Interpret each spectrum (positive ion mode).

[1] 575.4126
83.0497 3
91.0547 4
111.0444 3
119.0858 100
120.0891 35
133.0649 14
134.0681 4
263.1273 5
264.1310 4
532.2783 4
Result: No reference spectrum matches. Formula: undetermined. By mass alone: 119.0858 C9H11+. Elutes at 817 s.

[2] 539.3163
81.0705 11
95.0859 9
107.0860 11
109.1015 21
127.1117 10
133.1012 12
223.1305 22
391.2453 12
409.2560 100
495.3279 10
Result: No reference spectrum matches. Formula: undetermined. Precursor loses CO2 to 495.3279. By mass alone: 133.1012 C10H13+, 127.1117 C8H15O+, 109.1015 C8H13+, 107.0860 C8H11+, 95.0859 C7H11+, 81.0705 C6H9+. Elutes at 819 s.

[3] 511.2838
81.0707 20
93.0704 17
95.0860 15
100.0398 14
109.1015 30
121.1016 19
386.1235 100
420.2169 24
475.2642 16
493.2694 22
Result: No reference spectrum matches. Formula: undetermined. Precursor loses 2 H2O to 475.2642. By mass alone: 121.1016 C9H13+, 109.1015 C8H13+, 100.0398 C4H6NO2+, 95.0860 C7H11+, 93.0704 C7H9+. Elutes at 825 s.

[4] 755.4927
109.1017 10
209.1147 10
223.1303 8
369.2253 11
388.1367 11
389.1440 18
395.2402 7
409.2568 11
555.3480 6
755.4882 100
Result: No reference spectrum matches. Formula: undetermined. By mass alone: 109.1017 C8H13+. Elutes at 829 s.

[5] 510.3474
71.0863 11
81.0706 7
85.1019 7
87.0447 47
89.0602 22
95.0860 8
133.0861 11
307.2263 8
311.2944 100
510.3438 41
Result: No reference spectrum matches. Formula candidates: C25H54NO5P2+, score 0.21. By mass alone: 133.0861 C6H13O3+, 95.0860 C7H11+, 89.0602 C4H9O2+, 87.0447 C4H7O2+, 85.1019 C6H13+, 81.0706 C6H9+. Elutes at 830 s.

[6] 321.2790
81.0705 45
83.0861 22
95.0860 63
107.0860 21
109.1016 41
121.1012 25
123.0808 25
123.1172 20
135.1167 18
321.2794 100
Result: C21H37O2+; most likely C21H36O2 as [M+H]+. No structure assigned. Estimated probability 0.88. Elutes at 834 s.
Fragment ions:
81.0705 = C6H9+
83.0861 = C6H11+
95.0860 = C7H11+
107.0860 = C8H11+
109.1016 = C8H13+
121.1012 = C9H13+
123.0808 = C8H11O+
123.1172 = C9H15+
135.1167 = C10H15+
321.2794 = C21H37O2+ precursor

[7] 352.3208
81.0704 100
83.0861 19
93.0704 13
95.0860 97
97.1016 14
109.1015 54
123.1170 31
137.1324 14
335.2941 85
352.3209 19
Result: Tentatively the lipid FA 22:3 (C22H38O2, [M+NH4]+). Estimated probability 0.55. Elutes at 834 s.
Fragment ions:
81.0704 = C6H9+
83.0861 = C6H11+
93.0704 = C7H9+
95.0860 = C7H11+
97.1016 = C7H13+
109.1015 = C8H13+
123.1170 = C9H15+
137.1324 = C10H17+
335.2941 = C22H39O2+
352.3209 = C22H42NO2+ precursor

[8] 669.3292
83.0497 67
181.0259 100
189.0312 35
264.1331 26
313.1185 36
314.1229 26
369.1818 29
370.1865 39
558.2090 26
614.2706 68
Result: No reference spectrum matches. Formula: undetermined. By mass alone: 83.0497 C5H7O+. Elutes at 834 s.

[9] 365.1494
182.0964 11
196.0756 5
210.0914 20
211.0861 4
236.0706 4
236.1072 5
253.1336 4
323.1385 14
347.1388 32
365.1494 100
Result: C21H21N2O4+; most likely C21H20N2O4 as [M+H]+. No structure assigned. Estimated probability 0.88. Elutes at 835 s.
Fragment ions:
182.0964 = C13H12N+
196.0756 = C13H10NO+
210.0914 = C14H12NO+
211.0861 = C13H11N2O+
236.0706 = C15H10NO2+
236.1072 = C16H14NO+
253.1336 = C16H17N2O+
347.1388 = C21H19N2O3+
365.1494 = C21H21N2O4+ precursor

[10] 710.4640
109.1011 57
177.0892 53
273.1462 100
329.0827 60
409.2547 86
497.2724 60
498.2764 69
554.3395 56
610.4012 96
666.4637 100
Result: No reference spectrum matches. Formula: undetermined. By mass alone: 109.1011 C8H13+. Elutes at 836 s.

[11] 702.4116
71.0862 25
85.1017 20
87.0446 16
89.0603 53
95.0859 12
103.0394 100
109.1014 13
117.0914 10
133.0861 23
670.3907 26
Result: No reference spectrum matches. Formula: undetermined. By mass alone: 133.0861 C6H13O3+, 117.0914 C6H13O2+, 109.1014 C8H13+, 103.0394 C4H7O3+, 95.0859 C7H11+, 89.0603 C4H9O2+, 87.0446 C4H7O2+, 85.1017 C6H13+, 71.0862 C5H11+. Elutes at 837 s.

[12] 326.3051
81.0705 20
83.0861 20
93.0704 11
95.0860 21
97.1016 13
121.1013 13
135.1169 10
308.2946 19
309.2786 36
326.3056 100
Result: Tentatively the lipid NAE 18:1 (C20H39NO2, [M+H]+). Estimated probability 0.52. Elutes at 838 s.
Fragment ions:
81.0705 = C6H9+
83.0861 = C6H11+
93.0704 = C7H9+
95.0860 = C7H11+
97.1016 = C7H13+
121.1013 = C9H13+
135.1169 = C10H15+
308.2946 = C20H38NO+
309.2786 = C20H37O2+
326.3056 = C20H40NO2+ precursor

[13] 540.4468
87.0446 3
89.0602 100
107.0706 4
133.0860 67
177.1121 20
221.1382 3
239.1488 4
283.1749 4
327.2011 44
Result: Tentatively CCCCCCCCCCCCCCOCCOCCOCCOCCOCCOCCOCCO or a related isomer (C28H58O8, [M+NH4]+). Estimated probability 0.61. Elutes at 839 s.
Fragment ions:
239.1488 = C10H23O6+
327.2011 = C14H31O8+
Structure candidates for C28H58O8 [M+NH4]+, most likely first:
CCCCCCCCCCCCCCOCCOCCOCCOCCOCCOCCOCCO (0.61)
not listed (0.39)

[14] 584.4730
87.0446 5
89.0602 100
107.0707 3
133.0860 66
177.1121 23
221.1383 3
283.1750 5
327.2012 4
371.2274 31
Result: Tentatively CCCCCCCCCCCCCCOCCOCCOCCOCCOCCOCCOCCOCCO or a related isomer (C30H62O9, [M+NH4]+). Likely class: Organooxygen compounds. Estimated probability 0.60. Elutes at 839 s.
Fragment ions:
87.0446 = C4H7O2+
89.0602 = C4H9O2+
133.0860 = C6H13O3+
177.1121 = C8H17O4+
283.1750 = C12H27O7+
371.2274 = C16H35O9+
Structure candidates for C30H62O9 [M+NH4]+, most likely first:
CCCCCCCCCCCCCCOCCOCCOCCOCCOCCOCCOCCOCCO (0.60)
not listed (0.40)

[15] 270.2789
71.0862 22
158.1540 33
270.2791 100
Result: C17H36NO+; most likely C17H35NO as [M+H]+. No structure assigned. Estimated probability 0.89. Elutes at 841 s.
Fragment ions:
71.0862 = C5H11+
158.1540 = C9H20NO+
270.2791 = C17H36NO+ precursor
Structure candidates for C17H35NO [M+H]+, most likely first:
N-octylnonanamide, CCCCCCCCNC(=O)CCCCCCCC (0.12)
not listed (0.88)

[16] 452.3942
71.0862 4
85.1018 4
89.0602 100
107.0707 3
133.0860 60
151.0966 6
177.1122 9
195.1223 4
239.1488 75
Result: [M+NH4]+ of C24H50O6; probably CCCCCCCCCCCCCCOCCOCCOCCOCCOCCO or a near isomer. Estimated probability 0.75. Elutes at 841 s.
Fragment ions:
71.0862 = C5H11+
151.0966 = C6H15O4+
195.1223 = C8H19O5+
239.1488 = C10H23O6+
Structure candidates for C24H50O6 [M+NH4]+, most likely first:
CCCCCCCCCCCCCCOCCOCCOCCOCCOCCO (0.75)
not listed (0.25)

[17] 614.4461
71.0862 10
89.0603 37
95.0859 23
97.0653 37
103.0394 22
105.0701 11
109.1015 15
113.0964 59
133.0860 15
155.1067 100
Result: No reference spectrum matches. Formula candidates: C30H64NO11+, score 0.08. By mass alone: 155.1067 C9H15O2+, 133.0860 C6H13O3+, 113.0964 C7H13O+, 109.1015 C8H13+, 105.0701 C8H9+, 103.0394 C4H7O3+, 97.0653 C6H9O+, 95.0859 C7H11+, 89.0603 C4H9O2+, 71.0862 C5H11+. Elutes at 843 s.

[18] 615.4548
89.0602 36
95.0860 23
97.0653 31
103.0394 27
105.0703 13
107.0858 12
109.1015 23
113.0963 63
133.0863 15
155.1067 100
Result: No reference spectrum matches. Formula: undetermined. By mass alone: 155.1067 C9H15O2+, 133.0863 C6H13O3+, 113.0963 C7H13O+, 109.1015 C8H13+, 107.0858 C8H11+, 105.0703 C8H9+, 103.0394 C4H7O3+, 97.0653 C6H9O+, 95.0860 C7H11+, 89.0602 C4H9O2+. Elutes at 844 s.

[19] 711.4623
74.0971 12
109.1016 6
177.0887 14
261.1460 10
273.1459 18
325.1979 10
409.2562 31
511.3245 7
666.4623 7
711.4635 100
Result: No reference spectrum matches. Formula: undetermined. By mass alone: 109.1016 C8H13+, 74.0971 C4H12N+. Elutes at 844 s.

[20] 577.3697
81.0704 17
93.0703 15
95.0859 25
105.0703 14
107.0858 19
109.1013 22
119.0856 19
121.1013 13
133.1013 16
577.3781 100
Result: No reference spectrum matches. Formula candidates: C28H53N2O10+, score 0.60. Under C28H53N2O10+: fragments: 133.1013 C10H13+, 121.1013 C9H13+, 119.0856 C9H11+, 109.1013 C8H13+, 107.0858 C8H11+, 105.0703 C8H9+, 95.0859 C7H11+, 93.0703 C7H9+, 81.0704 C6H9+. Elutes at 845 s.

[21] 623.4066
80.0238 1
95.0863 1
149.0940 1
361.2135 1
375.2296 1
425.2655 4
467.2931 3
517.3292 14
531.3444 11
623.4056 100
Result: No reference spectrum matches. Formula: undetermined. By mass alone: 95.0863 C7H11+. Elutes at 846 s.

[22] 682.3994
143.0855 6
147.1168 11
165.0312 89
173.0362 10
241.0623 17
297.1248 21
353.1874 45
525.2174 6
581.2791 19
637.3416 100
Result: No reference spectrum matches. Formula candidates: C36H62NO7P2+, score 0.45. Precursor loses C2H7N to 637.3416. By mass alone: 147.1168 C11H15+, 143.0855 C11H11+. Elutes at 846 s.

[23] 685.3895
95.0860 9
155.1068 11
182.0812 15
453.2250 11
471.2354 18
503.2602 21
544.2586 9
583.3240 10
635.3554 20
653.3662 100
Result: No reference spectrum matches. Formula: undetermined. Precursor loses CH4O to 653.3662. By mass alone: 155.1068 C9H15O2+, 95.0860 C7H11+. Elutes at 849 s.

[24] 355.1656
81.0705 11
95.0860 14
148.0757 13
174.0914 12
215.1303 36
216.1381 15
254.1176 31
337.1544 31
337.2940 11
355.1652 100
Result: Tentatively Asperorydine H, CNc1cccc2c1C(=O)C1C3C(O)=C(C(C)=O)C(=O)N3C(C)(C)C1C2 (C20H22N2O4, [M+H]+). Estimated probability 0.58. Elutes at 850 s.
Fragment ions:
81.0705 = C6H9+
95.0860 = C7H11+
148.0757 = C9H10NO+
174.0914 = C11H12NO+
215.1303 = C14H17NO+•
216.1381 = C14H18NO+
254.1176 = C16H16NO2+
337.1544 = C20H21N2O3+
355.1652 = C20H23N2O4+ precursor
Structure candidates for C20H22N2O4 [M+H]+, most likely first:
Asperorydine H, CNc1cccc2c1C(=O)C1C3C(O)=C(C(C)=O)C(=O)N3C(C)(C)C1C2 (0.58)
not listed (0.42)

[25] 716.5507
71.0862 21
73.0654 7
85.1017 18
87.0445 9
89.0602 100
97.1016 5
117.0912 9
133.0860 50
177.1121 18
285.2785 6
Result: Tentatively CCCCCCCCCCCCCCOCCOCCOCCOCCOCCOCCOCCOCCOCCOCCOCCO or a related isomer (C36H74O12, [M+NH4]+). Estimated probability 0.55. Elutes at 851 s.
Fragment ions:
71.0862 = C5H11+
73.0654 = C4H9O+
85.1017 = C6H13+
87.0445 = C4H7O2+
89.0602 = C4H9O2+
97.1016 = C7H13+
117.0912 = C6H13O2+
133.0860 = C6H13O3+
177.1121 = C8H17O4+
285.2785 = C18H37O2+
Structure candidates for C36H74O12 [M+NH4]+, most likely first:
CCCCCCCCCCCCCCOCCOCCOCCOCCOCCOCCOCCOCCOCCOCCOCCO (0.55)
not listed (0.45)

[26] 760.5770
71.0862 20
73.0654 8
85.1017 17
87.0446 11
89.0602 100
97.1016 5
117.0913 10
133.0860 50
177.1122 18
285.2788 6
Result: Tentatively CCCCCCCCCCCCCCOCCOCCOCCOCCOCCOCCOCCOCCOCCOCCOCCOCCO or a related isomer (C38H78O13, [M+NH4]+). Likely class: Organooxygen compounds. Estimated probability 0.52. Elutes at 851 s.
Fragment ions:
71.0862 = C5H11+
73.0654 = C4H9O+
85.1017 = C6H13+
87.0446 = C4H7O2+
89.0602 = C4H9O2+
97.1016 = C7H13+
117.0913 = C6H13O2+
133.0860 = C6H13O3+
177.1122 = C8H17O4+
285.2788 = C18H37O2+
Structure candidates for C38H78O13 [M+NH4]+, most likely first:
CCCCCCCCCCCCCCOCCOCCOCCOCCOCCOCCOCCOCCOCCOCCOCCOCCO (0.52)
not listed (0.48)

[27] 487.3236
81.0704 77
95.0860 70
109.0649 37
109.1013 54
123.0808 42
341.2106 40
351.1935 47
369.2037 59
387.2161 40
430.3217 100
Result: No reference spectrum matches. Formula: undetermined. By mass alone: 123.0808 C8H11O+, 109.1013 C8H13+, 109.0649 C7H9O+, 95.0860 C7H11+, 81.0704 C6H9+. Elutes at 852 s.

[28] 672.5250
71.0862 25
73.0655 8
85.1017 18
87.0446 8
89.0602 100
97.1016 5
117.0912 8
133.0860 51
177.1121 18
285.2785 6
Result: Tentatively CCCCCCCCCCCCCCOCCOCCOCCOCCOCCOCCOCCOCCOCCOCCO or a related isomer (C34H70O11, [M+NH4]+). Estimated probability 0.58. Elutes at 853 s.
Fragment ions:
71.0862 = C5H11+
73.0655 = C4H9O+
85.1017 = C6H13+
87.0446 = C4H7O2+
89.0602 = C4H9O2+
97.1016 = C7H13+
117.0912 = C6H13O2+
133.0860 = C6H13O3+
177.1121 = C8H17O4+
285.2785 = C18H37O2+
Structure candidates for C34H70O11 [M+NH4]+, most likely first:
CCCCCCCCCCCCCCOCCOCCOCCOCCOCCOCCOCCOCCOCCOCCO (0.58)
not listed (0.42)

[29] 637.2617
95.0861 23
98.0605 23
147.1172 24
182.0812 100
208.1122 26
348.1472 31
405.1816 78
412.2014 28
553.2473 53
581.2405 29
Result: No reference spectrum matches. Formula: undetermined. By mass alone: 147.1172 C11H15+, 98.0605 C5H8NO+, 95.0861 C7H11+. Elutes at 855 s.

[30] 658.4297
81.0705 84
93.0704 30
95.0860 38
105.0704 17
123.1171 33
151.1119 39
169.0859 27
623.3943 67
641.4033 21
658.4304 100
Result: Tentative composition C38H60NO8+. Estimated probability 0.63. Elutes at 856 s.
Fragment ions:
81.0705 = C6H9+
93.0704 = C7H9+
95.0860 = C7H11+
105.0704 = C8H9+
123.1171 = C9H15+
151.1119 = C10H15O+
169.0859 = C9H13O3+
623.3943 = C38H55O7+
658.4304 = C38H60NO8+ precursor

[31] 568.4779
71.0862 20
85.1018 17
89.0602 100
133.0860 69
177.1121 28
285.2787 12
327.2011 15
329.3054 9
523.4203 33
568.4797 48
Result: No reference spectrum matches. Formula: undetermined. Precursor loses C2H7N to 523.4203. By mass alone: 133.0860 C6H13O3+, 89.0602 C4H9O2+, 85.1018 C6H13+, 71.0862 C5H11+. Elutes at 857 s.

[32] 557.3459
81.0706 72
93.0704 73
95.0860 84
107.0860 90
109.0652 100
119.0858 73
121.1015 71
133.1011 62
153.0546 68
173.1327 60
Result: C33H49O7+; most likely C33H48O7 as [M+H]+. No structure assigned. Estimated probability 0.80. Elutes at 858 s.
Fragment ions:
81.0706 = C6H9+
93.0704 = C7H9+
95.0860 = C7H11+
107.0860 = C8H11+
109.0652 = C7H9O+
119.0858 = C9H11+
121.1015 = C9H13+
133.1011 = C10H13+
153.0546 = C8H9O3+
173.1327 = C13H17+
Structure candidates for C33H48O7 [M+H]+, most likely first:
Kazusamycin, CCC(C=CC1OC(=O)C=CC1C)=CC(C)CC=CC(C)=CC(CO)C(=O)C(C)C(O)C(C)CC(C)=CC(=O)O (0.10)
not listed (0.90)

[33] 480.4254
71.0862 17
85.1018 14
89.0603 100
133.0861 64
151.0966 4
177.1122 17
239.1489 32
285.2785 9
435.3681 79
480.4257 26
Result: Tentatively 2-[2-[2-[2-(2-hexadecoxyethoxy)ethoxy]ethoxy]ethoxy]ethanol, CCCCCCCCCCCCCCCCOCCOCCOCCOCCOCCO or a related isomer (C26H54O6, [M+NH4]+). Estimated probability 0.56. Elutes at 858 s.
Fragment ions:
71.0862 = C5H11+
85.1018 = C6H13+
151.0966 = C6H15O4+
239.1489 = C10H23O6+
435.3681 = C24H51O6+
480.4257 = C26H58NO6+ precursor
Structure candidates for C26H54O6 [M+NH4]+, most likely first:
2-[2-[2-[2-(2-hexadecoxyethoxy)ethoxy]ethoxy]ethoxy]ethanol, CCCCCCCCCCCCCCCCOCCOCCOCCOCCOCCO (0.56)
not listed (0.44)

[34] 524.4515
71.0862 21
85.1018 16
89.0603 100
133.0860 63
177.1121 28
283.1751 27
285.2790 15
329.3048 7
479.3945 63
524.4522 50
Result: C28H62NO7+; most likely C28H58O7 as [M+NH4]+. No structure assigned. Estimated probability 0.85. Elutes at 859 s.
Fragment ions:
71.0862 = C5H11+
85.1018 = C6H13+
283.1751 = C12H27O7+
285.2790 = C18H37O2+
479.3945 = C26H55O7+
524.4522 = C28H62NO7+ precursor
Structure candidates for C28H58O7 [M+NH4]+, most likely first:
CCCCCCCCCCCCCCCCOCCOCCOCCOCCOCCOCCO (0.50)
not listed (0.50)

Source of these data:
Organisms in the study include: Fungi, Bacteria, Eukaryota
Preparation in this study: Sediment extracts analysed by UHPLC coupled to Q Exactive Orbitrap mass spectrometer.
Method: UHPLC Q Exactive Orbitrap
Material: ocean sediment
Study: Ocean Sediments
